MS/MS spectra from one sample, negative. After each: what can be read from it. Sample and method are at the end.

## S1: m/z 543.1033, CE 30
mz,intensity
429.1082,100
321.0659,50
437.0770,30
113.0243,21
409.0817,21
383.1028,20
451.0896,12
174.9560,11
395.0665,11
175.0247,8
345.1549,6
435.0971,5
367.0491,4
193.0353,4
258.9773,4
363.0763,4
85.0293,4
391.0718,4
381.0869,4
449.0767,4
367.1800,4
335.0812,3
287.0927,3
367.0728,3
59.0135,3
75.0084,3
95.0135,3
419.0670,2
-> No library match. Tentative formulas, best first: C19H29O14P2- (score 0.18, explains 100%); C19H27O16S- (score 0.09, explains 100%). Low-mass fragments fit 113.0243 C5H5O3-.

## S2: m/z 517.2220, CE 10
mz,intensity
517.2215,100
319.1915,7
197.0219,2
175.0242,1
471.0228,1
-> Ion formula probably C25H38ClO9-.
Assigned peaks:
517.2215 precursor
319.1915 C19H27O4-
197.0219 C6H10ClO5-
175.0242 C6H7O6-

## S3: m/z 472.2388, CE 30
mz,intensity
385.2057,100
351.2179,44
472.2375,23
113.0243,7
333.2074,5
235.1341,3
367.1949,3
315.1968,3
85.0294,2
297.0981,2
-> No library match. Tentative formulas, best first: C23H38NO7S- (score 0.56, explains 97%). The first would be C23H39NO7S as [M-H]-. Assuming C23H38NO7S-: assigned ions: 385.2057 C20H33O5S-, 351.2179 C20H31O5-, 333.2074 C20H29O4-, 113.0243 C5H5O3-.

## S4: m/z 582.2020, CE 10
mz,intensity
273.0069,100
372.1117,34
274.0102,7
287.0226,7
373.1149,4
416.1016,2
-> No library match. Tentative formulas, best first: C30H32NO11- (score 0.14, explains 100%).

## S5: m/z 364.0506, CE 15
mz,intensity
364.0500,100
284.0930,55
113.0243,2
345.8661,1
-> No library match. Tentative formulas, best first: C16H14NO7S- (score 0.57, explains 76%). The first would be C16H15NO7S as [M-H]-. Losses from the precursor: SO3 to 284.0930.

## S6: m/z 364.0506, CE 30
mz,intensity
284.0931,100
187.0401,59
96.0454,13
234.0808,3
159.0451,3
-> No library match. Tentative formulas, best first: C16H14NO7S- (score 0.61, explains 85%). The first would be C16H15NO7S as [M-H]-. Assuming C16H14NO7S-: peaks explained: 284.0931 C16H14NO4-, 187.0401 C11H7O3-, 96.0454 C5H6NO-. Losses from the precursor: SO3 to 284.0931.

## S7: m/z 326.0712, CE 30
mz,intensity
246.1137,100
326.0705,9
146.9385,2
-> C14H16NO6S-; most likely C14H17NO6S as [M-H]-. No structure assigned.
Assigned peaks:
326.0705 precursor
246.1137 C14H16NO3- (loss of SO3)

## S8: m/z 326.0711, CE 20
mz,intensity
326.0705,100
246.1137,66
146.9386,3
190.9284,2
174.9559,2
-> C14H16NO6S-; most likely C14H17NO6S as [M-H]-. No structure assigned.
Assigned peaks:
326.0705 precursor
246.1137 C14H16NO3- (loss of SO3)

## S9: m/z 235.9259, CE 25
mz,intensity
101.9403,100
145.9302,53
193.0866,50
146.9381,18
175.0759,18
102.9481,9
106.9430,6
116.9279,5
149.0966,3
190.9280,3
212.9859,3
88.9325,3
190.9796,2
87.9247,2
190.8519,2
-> Reads as inorganic or metal-containing ion.

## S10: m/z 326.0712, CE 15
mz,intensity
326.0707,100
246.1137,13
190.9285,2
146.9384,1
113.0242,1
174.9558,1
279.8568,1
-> C14H16NO6S-; most likely C14H17NO6S as [M-H]-. No structure assigned.
Assigned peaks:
326.0707 precursor
246.1137 C14H16NO3- (loss of SO3)
113.0242 C5H5O3-

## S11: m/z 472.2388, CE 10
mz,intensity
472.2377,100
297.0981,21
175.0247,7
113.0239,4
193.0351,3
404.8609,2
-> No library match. Tentative formulas, best first: C26H34NO7- (score 0.21, explains 89%); C23H38NO7S- (score 0.20, explains 89%).

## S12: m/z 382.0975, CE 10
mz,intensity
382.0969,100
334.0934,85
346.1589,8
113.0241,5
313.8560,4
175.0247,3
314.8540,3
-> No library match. Tentative formulas, best first: C17H20NO7S- (score 0.47, explains 67%). Losses from the precursor: CH4S to 334.0934. Low-mass fragments fit 113.0241 C5H5O3-.

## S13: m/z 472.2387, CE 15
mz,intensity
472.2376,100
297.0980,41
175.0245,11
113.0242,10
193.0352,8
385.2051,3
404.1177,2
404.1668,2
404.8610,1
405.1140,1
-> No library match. Tentative formulas, best first: C23H38NO7S- (score 0.55, explains 84%); C26H34NO7- (score 0.09, explains 78%). The first would be C23H39NO7S as [M-H]-. Assuming C23H38NO7S-: peaks explained: 385.2051 C20H33O5S-, 297.0980 C14H17O7-, 193.0352 C6H9O7-, 175.0245 C6H7O6-, 113.0242 C5H5O3-.

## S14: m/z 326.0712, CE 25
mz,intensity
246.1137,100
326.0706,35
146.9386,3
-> C14H16NO6S-; most likely C14H17NO6S as [M-H]-. No structure assigned.
Assigned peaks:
326.0706 precursor
246.1137 C14H16NO3- (loss of SO3)

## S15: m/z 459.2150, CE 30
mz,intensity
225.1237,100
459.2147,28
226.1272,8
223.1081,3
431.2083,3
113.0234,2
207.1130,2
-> Ion formula probably C25H27N6O3-.
Ranked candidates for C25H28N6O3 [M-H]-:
CC(O)CCC1=NC2(CCC(O)C2)C(=O)N1Cc1ccc(-c2ccccc2-c2nn[nH]n2)cc1 24%
CCCc1nc(C(C)(C)O)c(C(=O)OC)n1Cc1ccc(-c2ccccc2-c2nn[nH]n2)cc1 14%
other 62%
Assigned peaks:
459.2147 precursor
225.1237 C11H17N2O3-

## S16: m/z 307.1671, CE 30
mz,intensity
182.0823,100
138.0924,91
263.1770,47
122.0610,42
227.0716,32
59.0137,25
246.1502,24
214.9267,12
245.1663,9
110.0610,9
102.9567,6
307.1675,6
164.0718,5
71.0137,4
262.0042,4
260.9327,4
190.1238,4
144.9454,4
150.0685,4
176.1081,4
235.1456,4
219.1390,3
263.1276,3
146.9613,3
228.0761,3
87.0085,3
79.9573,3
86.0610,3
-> C16H23N2O4-; most likely C16H24N2O4 as [M-H]-. No structure assigned.
Assigned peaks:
307.1675 precursor
263.1770 C15H23N2O2- (loss of CO2)
246.1502 C15H20NO2- (loss of CH3NO2)
245.1663 C15H21N2O- (loss of CH2O3)
182.0823 C9H12NO3-
164.0718 C9H10NO2-
138.0924 C8H12NO-
122.0610 C7H8NO-
110.0610 C6H8NO-
71.0137 C3H3O2-
59.0137 C2H3O2-

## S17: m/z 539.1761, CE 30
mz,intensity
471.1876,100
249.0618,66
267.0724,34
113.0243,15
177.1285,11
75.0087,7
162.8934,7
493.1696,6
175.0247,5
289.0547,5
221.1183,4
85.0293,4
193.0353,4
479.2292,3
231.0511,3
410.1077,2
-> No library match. Tentative formulas, best first: C25H31O13- (score 0.50, explains 90%); C18H36O16P- (score 0.32, explains 90%). Low-mass fragments fit 113.0243 C5H5O3-, 75.0087 C2H3O3-.

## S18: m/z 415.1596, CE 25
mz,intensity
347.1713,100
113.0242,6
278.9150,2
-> C17H28NaO10-; most likely C16H28O8 as [M-H+HCOONa]-. No structure assigned. Another ion of the same compound would help confirm this.
Assigned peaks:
113.0242 C5H5O3-

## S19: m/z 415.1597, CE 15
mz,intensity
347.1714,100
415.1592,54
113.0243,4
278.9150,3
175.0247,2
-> C17H28NaO10-; most likely C16H28O8 as [M-H+HCOONa]-. No structure assigned. Another ion of the same compound would help confirm this.

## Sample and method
Source given for the study: Homo sapiens
Title: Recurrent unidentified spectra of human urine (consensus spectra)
